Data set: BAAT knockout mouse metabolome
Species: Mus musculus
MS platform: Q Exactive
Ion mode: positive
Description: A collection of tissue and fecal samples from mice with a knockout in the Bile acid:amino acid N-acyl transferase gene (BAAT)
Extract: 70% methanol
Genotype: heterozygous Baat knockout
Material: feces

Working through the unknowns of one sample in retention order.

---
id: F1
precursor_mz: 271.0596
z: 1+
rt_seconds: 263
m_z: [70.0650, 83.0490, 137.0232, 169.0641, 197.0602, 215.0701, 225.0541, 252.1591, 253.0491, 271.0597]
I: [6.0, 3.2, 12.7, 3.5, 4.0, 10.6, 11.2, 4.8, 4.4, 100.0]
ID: Losses from the precursor: H2O to 253.0491, CH2O2 to 225.0541, C2H2O3 to 197.0602. By mass alone: 83.0490 C5H7O+, 70.0650 C4H8N+.

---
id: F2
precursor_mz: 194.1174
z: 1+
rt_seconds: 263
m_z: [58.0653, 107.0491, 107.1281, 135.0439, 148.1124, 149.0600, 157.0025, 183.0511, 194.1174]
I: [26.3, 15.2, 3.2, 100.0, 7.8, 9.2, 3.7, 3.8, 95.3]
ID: [M]+ of C11H16NO2; best candidate, uncertain: (4-carboxyphenyl)methyl-trimethylazanium, C[N+](C)(C)Cc1ccc(C(=O)O)cc1. Confidence 0.57.
Candidates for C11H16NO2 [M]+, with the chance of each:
(4-carboxyphenyl)methyl-trimethylazanium, C[N+](C)(C)Cc1ccc(C(=O)O)cc1, p=57%
(3-carboxyphenyl)methyl-trimethylazanium, C[N+](C)(C)Cc1cccc(C(=O)O)c1, p=6%
not listed, p=37%
Assigned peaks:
m/z 194.1174 precursor
m/z 149.0600 C9H9O2+
m/z 148.1124 C10H14N+
m/z 135.0439 C8H7O2+
m/z 107.0491 C7H7O+
m/z 58.0653 C3H8N+

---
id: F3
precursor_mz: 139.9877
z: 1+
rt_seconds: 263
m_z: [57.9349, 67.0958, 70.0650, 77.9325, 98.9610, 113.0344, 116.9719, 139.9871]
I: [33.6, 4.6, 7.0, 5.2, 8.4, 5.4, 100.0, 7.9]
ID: Likely inorganic or metal-containing ion. Confidence 0.80.

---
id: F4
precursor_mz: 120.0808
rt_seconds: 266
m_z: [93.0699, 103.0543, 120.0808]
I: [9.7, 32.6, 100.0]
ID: Composition C8H10N+; not identified further. A better scan would help confirm this. Confidence 0.98.
Assigned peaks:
m/z 120.0808 precursor
m/z 103.0543 C8H7+
m/z 93.0699 C7H9+

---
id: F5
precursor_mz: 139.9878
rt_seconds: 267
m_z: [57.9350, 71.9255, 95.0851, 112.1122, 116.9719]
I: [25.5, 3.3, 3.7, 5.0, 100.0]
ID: Likely inorganic or metal-containing ion. Confidence 0.65.

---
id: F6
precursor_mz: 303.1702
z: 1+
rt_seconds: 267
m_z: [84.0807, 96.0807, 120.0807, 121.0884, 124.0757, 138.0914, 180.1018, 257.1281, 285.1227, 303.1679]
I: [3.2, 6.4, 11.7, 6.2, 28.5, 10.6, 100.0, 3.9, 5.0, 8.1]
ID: Tentative composition C17H23N2O3+. Confidence 0.53.
Assigned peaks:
m/z 303.1679 precursor
m/z 180.1018 C10H14NO2+
m/z 138.0914 C8H12NO+
m/z 124.0757 C7H10NO+
m/z 120.0807 C8H10N+
m/z 96.0807 C6H10N+

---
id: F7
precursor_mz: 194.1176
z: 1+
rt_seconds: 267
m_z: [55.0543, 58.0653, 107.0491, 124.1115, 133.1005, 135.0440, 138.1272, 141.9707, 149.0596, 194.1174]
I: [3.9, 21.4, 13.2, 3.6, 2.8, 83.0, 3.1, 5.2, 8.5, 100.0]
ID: [M]+ of C11H16NO2; best candidate, uncertain: (4-carboxyphenyl)methyl-trimethylazanium, C[N+](C)(C)Cc1ccc(C(=O)O)cc1. Confidence 0.56.
Candidates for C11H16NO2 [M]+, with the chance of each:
(4-carboxyphenyl)methyl-trimethylazanium, C[N+](C)(C)Cc1ccc(C(=O)O)cc1, p=56%
(3-carboxyphenyl)methyl-trimethylazanium, C[N+](C)(C)Cc1cccc(C(=O)O)c1, p=6%
not listed, p=38%
Assigned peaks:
m/z 194.1174 precursor
m/z 149.0596 C9H9O2+
m/z 135.0440 C8H7O2+
m/z 124.1115 C8H14N+
m/z 107.0491 C7H7O+
m/z 58.0653 C3H8N+
m/z 55.0543 C4H7+

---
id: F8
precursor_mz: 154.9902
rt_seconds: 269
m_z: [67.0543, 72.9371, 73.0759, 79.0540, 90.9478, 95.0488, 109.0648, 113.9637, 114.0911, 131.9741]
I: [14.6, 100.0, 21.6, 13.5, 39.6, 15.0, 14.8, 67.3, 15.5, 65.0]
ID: Likely iron adduct ion: FeC4H7N2O+. Confidence 0.95.
